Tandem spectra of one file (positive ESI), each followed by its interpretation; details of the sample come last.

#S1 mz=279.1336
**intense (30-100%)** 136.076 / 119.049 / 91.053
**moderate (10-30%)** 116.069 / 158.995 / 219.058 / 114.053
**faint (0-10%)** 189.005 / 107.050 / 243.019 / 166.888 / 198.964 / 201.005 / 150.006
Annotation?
Likely tyrosyl-proline, NC(Cc1ccc(O)cc1)C(=O)N1CCCC1C(=O)O or a close isomer (C14H18N2O4, [M+H]+). Likely class: Carboxylic acids and derivatives. This scan alone may not settle the call. It comes off at 0.6 min.
Assigned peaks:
136.076 C8H10NO+
119.049 C8H7O+
116.069 C5H10NO2+
Chance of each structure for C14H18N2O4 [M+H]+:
tyrosyl-proline, NC(Cc1ccc(O)cc1)C(=O)N1CCCC1C(=O)O 0.86
other 0.14

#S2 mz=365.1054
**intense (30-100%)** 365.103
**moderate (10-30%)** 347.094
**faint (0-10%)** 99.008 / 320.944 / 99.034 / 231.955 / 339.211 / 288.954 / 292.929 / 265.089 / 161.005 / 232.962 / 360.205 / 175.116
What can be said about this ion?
The ion is C12H22NaO11+. This scan alone may not settle the call. It comes off at 0.7 min.

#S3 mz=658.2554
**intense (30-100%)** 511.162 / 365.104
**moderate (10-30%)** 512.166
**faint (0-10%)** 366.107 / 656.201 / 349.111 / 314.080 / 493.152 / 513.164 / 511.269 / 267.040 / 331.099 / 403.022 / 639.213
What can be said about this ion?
Likely Glycan Le-Y Tetra, CC(=O)NC1C(O)OC(CO)C(OC2OC(CO)C(O)C(O)C2OC2OC(C)C(O)C(O)C2O)C1OC1OC(C)C(O)C(O)C1O or a close isomer (C26H45NO19, [M+H-H2O]+). Likely class: Organooxygen compounds. This scan alone may not settle the call. It comes off at 0.2 min.
Assigned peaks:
511.162 C20H31O15+
365.104 C14H21O11+

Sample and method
Species: Homo sapiens
Instrument: maXis
Material: breast milk
Extract: methanol-water (4:1)
Method: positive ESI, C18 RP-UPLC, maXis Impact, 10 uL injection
Clinical group: healthy
